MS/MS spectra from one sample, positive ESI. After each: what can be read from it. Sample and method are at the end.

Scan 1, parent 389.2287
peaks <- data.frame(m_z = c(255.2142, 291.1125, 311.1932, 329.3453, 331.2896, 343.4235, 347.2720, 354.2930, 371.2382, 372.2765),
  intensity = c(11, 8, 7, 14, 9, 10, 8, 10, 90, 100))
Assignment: Tentative composition C21H34NaO5+. A better scan would help confirm this. It comes off at 55 s.

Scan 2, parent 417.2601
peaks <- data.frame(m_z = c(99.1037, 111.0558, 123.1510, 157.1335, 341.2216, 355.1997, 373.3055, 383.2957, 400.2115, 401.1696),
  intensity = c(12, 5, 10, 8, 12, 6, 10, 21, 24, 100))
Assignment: Low-mass fragments fit 157.1335 C8H17N2O+, 111.0558 C5H7N2O+. Formula: undetermined. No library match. It comes off at 109 s.

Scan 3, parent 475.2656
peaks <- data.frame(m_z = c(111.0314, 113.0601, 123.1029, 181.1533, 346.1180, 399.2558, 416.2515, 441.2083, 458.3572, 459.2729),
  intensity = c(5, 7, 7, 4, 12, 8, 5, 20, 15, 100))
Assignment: Tentative composition C25H40NaO7+. It comes off at 44 s.

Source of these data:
Source: Homo sapiens
MS platform: LTQ Velos ETD
Clinical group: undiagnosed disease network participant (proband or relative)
Method: LC-MS/MS lipidomics, positive mode
Material: blood plasma
Dataset: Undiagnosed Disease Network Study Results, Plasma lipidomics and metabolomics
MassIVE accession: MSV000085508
